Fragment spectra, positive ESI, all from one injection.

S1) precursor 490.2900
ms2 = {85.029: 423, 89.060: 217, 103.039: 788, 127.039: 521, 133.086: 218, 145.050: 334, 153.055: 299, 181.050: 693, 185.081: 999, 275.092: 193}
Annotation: Small ions: 153.055 C8H9O3+, 103.039 C4H7O3+, 89.060 C4H9O2+, 85.029 C4H5O2+. Possible markers: 89.060 (polyethylene glycol unit). Formula: undetermined. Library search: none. Eluted at 118 s.

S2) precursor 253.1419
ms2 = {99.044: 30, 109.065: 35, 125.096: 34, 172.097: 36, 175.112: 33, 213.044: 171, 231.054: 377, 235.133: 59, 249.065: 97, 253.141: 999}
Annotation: Losses from the precursor: H2O to 235.133. Formula: undetermined. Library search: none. Eluted at 115 s.

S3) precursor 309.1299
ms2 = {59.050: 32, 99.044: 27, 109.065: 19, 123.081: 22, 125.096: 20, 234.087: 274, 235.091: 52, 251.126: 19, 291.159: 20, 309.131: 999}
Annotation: [M+Na]+ of C14H22O6; best candidate, uncertain: COc1cc(CCCO)cc(OC)c1OC(CO)CO. (p = 0.51). Eluted at 115 s.
Assigned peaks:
309.131: precursor
251.126: C12H20NaO4+ loss of C2H2O2
234.087: C11H15NaO4+•
125.096: C8H13O+
109.065: C7H9O+
99.044: C5H7O2+
59.050: C3H7O+
Chance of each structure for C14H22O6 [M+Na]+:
51% COc1cc(CCCO)cc(OC)c1OC(CO)CO
49% not listed

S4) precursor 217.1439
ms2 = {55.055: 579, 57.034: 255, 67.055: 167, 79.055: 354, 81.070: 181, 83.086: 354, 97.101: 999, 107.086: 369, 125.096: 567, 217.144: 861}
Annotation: A weak lead: MG 8:0;O, C11H22O5, [M+H-H2O]+. (p = 0.78). Eluted at 117 s.
Assigned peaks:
217.144: precursor
125.096: C8H13O+ loss of C3H8O3
107.086: C8H11+
97.101: C7H13+
83.086: C6H11+
81.070: C6H9+
79.055: C6H7+
67.055: C5H7+
57.034: C3H5O+
55.055: C4H7+

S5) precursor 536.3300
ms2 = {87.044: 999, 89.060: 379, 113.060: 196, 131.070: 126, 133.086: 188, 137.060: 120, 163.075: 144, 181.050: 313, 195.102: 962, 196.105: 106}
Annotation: C22H50NO13+; most likely C22H46O13 as [M+NH4]+. No structure assigned. This scan alone may not settle the call. (p = 0.72). Eluted at 115 s.
Assigned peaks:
195.102: C11H15O3+
181.050: C9H9O4+
163.075: C10H11O2+
137.060: C8H9O2+
133.086: C6H13O3+
131.070: C6H11O3+
113.060: C6H9O2+
89.060: C4H9O2+
87.044: C4H7O2+

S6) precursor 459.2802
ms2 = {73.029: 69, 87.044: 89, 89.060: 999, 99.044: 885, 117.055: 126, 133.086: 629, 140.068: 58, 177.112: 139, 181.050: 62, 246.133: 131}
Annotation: [M+H]+ of C20H42O11, probably decaethylene glycol, OCCOCCOCCOCCOCCOCCOCCOCCOCCOCCO. (p = 0.75). Eluted at 117 s.
Assigned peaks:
181.050: C9H9O4+
177.112: C8H17O4+
133.086: C6H13O3+
117.055: C5H9O3+
99.044: C5H7O2+
89.060: C4H9O2+
87.044: C4H7O2+
73.029: C3H5O2+
Chance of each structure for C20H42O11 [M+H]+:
75% decaethylene glycol, OCCOCCOCCOCCOCCOCCOCCOCCOCCOCCO
25% not listed

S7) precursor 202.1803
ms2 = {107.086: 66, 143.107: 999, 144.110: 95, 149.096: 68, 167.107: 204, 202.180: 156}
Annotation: [M]+ of C11H24NO2, probably Hexanoylcholine, CCCCCC(=O)OCC[N+](C)(C)C. (p = 0.72). Eluted at 119 s.
Assigned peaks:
202.180: precursor
143.107: C8H15O2+ loss of C3H9N
107.086: C8H11+ loss of C3H13NO2
Chance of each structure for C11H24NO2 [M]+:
72% Hexanoylcholine, CCCCCC(=O)OCC[N+](C)(C)C
28% not listed

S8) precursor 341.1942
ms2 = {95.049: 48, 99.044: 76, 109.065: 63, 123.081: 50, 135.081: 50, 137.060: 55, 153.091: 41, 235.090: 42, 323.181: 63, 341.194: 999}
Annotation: Formula: undetermined. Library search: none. Eluted at 121 s.

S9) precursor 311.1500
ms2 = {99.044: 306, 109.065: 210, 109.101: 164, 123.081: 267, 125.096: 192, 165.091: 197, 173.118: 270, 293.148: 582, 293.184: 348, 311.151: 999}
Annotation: Best ion formula, uncertain: C16H23O6+. This scan alone may not settle the call. (p = 0.74). Eluted at 121 s.
Assigned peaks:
311.151: precursor
173.118: C9H17O3+
165.091: C10H13O2+
125.096: C8H13O+
109.101: C8H13+
109.065: C7H9O+
99.044: C5H7O2+

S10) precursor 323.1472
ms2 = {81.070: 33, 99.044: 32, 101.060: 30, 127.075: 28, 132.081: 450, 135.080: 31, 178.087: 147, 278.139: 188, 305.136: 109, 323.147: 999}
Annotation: Best ion formula, uncertain: C15H24NaO6+. Eluted at 121 s.

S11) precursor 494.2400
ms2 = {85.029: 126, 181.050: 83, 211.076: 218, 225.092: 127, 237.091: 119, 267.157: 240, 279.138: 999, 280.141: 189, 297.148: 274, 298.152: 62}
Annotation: C25H36NO9+; most likely C25H32O9 as [M+NH4]+. No structure assigned. Eluted at 118 s.

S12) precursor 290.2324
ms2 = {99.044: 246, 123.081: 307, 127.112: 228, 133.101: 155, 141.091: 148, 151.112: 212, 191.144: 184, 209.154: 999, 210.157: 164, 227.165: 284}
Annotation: C15H32NO4+; most likely C15H28O4 as [M+NH4]+. No structure assigned. (p = 0.80). Eluted at 117 s.
Assigned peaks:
227.165: C13H23O3+ loss of C2H9NO
209.154: C13H21O2+ loss of C2H11NO2
191.144: C13H19O+ loss of C2H13NO3
151.112: C10H15O+
141.091: C8H13O2+
133.101: C10H13+
127.112: C8H15O+
99.044: C5H7O2+

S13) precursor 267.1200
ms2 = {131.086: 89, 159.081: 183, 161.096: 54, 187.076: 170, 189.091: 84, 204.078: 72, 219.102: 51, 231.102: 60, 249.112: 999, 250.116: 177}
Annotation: Best ion formula, uncertain: C12H20NaO5+. This scan alone may not settle the call. Eluted at 116 s.

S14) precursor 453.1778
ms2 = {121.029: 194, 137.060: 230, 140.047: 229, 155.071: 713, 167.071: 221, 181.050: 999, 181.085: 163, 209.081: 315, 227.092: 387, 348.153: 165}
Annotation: Best ion formula, uncertain: C22H29O10+. This ion alone may not settle the call. (p = 0.62). Eluted at 121 s.
Assigned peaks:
227.092: C11H15O5+
209.081: C11H13O4+
181.085: C10H13O3+
181.050: C9H9O4+
167.071: C9H11O3+
155.071: C8H11O3+
140.047: C7H8O3+•
137.060: C8H9O2+
121.029: C7H5O2+

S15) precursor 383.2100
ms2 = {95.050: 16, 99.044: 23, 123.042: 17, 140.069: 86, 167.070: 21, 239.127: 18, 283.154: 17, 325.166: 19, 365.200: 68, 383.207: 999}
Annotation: Losses from the precursor: H2O to 365.200. Small ions: 95.050 C6H7O+. Formula: undetermined. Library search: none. Eluted at 116 s.

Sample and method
Sample origin: Homo sapiens
Instrument: Q Exactive
Method: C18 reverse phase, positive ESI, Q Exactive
Extract: ethanol-water (9:1)
Material: arm skin swab
Time: day 8
